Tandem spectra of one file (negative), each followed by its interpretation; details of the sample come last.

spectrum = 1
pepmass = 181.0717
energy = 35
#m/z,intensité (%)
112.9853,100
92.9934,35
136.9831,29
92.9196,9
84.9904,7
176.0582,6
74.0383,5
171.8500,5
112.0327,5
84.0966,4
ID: Tentative composition C6H13O6-. Much of the strong signal is not assigned to this ion. It comes off at 295 s.

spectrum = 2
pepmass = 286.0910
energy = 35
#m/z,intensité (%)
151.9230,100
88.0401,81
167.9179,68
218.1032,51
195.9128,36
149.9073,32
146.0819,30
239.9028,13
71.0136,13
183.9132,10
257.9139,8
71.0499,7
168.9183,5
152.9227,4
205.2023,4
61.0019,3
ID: The ion is C10H17NNaO7-. Another ion of the same compound would help confirm this. Much of the strong signal is not assigned to this ion. It comes off at 298 s.

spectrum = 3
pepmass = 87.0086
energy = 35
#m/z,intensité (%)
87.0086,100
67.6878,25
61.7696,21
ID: Tentative composition C3H3O3-. A better scan would help confirm this. It comes off at 293 s.

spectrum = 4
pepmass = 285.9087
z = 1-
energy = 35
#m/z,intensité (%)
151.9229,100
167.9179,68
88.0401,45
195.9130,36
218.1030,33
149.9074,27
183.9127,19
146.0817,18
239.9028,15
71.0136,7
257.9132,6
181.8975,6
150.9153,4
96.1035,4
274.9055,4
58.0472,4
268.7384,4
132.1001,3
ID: Likely inorganic or metal-containing ion. It comes off at 293 s.

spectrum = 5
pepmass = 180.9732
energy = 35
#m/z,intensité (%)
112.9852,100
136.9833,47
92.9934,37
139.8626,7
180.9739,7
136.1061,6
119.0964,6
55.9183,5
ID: Likely Trifluoroacetic acid, O=C(O)C(F)(F)F (C2HF3O2, [M-H+HCOONa]-). Another ion of the same compound would help confirm this. The spectrum may be mixed. It comes off at 293 s.
Assigned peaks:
  m/z 112.9852 C2F3O2- (CHNaO2 lost)
  m/z 136.9833 C2HF3NaO2- (CO2 lost)
  m/z 180.9739 precursor

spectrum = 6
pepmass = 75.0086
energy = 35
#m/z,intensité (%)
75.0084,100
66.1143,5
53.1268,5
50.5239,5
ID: The ion is C2H3O3-. A better scan would help confirm this. It comes off at 295 s.

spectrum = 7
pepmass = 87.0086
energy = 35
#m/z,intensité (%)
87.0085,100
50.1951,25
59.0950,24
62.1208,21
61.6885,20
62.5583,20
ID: Tentative composition C3H3O3-. A better scan would help confirm this. It comes off at 298 s.

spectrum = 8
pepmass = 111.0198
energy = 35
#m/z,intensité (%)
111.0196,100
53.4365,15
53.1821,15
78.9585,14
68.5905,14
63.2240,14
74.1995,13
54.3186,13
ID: The ion is C4H3N2O2-. May be an in-source fragment. It comes off at 291 s.

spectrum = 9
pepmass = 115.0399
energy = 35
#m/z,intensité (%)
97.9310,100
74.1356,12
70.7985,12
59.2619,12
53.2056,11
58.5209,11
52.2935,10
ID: The ion is C5H7O3-. A better scan would help confirm this. Much of the strong signal is not assigned to this ion. It comes off at 292 s.

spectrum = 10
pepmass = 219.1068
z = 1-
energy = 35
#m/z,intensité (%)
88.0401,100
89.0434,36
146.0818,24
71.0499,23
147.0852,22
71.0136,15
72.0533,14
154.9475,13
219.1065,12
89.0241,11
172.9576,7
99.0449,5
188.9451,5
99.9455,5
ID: Ion C9H16NO5-, likely [M-H]- of C9H17NO5; structure open. Likely class: Carboxylic acids and derivatives. What was isolated is the M+1 isotope of that ion. It comes off at 297 s.

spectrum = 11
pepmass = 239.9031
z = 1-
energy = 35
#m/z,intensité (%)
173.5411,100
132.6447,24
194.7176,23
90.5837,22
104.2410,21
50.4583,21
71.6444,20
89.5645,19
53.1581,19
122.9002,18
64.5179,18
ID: Likely inorganic or metal-containing ion. A better scan would help confirm this. It comes off at 294 s.

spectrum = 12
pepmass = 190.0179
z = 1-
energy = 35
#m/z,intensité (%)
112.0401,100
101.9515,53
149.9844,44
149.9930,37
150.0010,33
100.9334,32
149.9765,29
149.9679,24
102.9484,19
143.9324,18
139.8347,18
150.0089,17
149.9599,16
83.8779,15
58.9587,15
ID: Ion C6H8NO4S-, likely [M-H]- of C6H9NO4S; structure open. Much of the strong signal is not assigned to this ion. It comes off at 296 s.

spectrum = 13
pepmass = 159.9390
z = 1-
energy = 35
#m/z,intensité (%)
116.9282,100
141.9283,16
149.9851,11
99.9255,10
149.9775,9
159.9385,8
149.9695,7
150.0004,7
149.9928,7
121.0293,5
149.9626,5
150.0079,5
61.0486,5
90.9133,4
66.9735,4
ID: Likely inorganic or metal-containing ion. It comes off at 290 s.

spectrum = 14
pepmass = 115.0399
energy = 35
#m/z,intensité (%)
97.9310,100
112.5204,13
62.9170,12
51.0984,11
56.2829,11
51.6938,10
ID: The ion is C5H7O3-. A better scan would help confirm this. Much of the strong signal is not assigned to this ion. It comes off at 297 s.

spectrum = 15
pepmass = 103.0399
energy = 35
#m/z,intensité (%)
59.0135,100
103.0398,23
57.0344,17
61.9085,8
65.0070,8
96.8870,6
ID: Tentative composition C4H7O3-. It comes off at 299 s.
Assigned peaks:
  m/z 57.0344 C3H5O- (CH2O2 lost)
  m/z 59.0135 C2H3O2- (C2H4O lost)
  m/z 103.0398 precursor

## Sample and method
Species: Homo sapiens
Mass spectrometer: Thermo Fusion Tribrid Orbitrap
This injection: clinical group: ulcerative colitis; material: colon biopsy; treatment: before FMT-AID; chromatography: Reversed phase; ACQUITY UPLC CSH C18 (100 x 1 mm, 1.7 um); factor: Pre-FMT
Study: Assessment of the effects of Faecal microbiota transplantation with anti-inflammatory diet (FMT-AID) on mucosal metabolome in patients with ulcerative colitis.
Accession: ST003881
